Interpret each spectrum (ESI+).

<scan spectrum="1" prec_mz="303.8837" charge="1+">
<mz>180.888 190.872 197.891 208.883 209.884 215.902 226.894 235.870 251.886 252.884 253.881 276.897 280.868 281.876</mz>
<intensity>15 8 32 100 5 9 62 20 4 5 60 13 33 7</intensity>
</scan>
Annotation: Likely inorganic or metal-containing ion. RT = 512 s

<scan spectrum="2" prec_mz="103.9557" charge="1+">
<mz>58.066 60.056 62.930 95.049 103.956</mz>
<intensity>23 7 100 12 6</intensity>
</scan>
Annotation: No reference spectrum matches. Formula: undetermined. RT = 517 s

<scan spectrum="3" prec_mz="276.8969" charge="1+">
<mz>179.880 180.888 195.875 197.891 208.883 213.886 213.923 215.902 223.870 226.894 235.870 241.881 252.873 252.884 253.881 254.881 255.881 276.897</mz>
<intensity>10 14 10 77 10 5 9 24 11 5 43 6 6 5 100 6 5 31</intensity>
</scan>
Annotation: Likely inorganic or metal-containing ion. RT = 516 s

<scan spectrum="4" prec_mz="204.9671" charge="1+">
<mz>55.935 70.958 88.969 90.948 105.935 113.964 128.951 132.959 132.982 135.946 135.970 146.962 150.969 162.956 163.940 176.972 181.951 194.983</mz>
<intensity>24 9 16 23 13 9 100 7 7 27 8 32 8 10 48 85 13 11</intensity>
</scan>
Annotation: Likely inorganic or metal-containing ion. RT = 517 s

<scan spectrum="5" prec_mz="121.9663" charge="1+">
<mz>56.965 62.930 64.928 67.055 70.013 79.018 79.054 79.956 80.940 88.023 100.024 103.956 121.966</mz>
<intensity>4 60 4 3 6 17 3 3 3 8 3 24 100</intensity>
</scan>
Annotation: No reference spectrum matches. Formula: undetermined. Precursor loses H2O to 103.956. RT = 516 s

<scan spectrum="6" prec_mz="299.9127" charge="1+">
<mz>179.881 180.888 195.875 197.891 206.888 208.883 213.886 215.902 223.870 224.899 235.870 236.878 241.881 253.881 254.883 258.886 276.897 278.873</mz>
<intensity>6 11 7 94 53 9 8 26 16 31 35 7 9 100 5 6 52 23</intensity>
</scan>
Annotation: Likely inorganic or metal-containing ion. RT = 511 s

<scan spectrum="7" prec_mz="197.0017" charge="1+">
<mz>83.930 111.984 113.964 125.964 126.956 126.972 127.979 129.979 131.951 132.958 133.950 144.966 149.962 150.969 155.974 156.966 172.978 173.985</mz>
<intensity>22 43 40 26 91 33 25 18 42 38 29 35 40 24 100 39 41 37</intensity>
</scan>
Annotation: Likely inorganic or metal-containing ion. RT = 514 s

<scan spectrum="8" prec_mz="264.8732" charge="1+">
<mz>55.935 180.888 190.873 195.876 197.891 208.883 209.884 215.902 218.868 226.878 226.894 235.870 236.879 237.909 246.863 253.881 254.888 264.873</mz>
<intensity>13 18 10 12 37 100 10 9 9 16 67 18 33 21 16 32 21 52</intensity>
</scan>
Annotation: Likely inorganic or metal-containing ion. RT = 518 s

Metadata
Instrument: Q Exactive
Method: C18 positive mode DDA Q Exactive
Run type: blank
Study: Maternal Infant Mouse Antibiotics
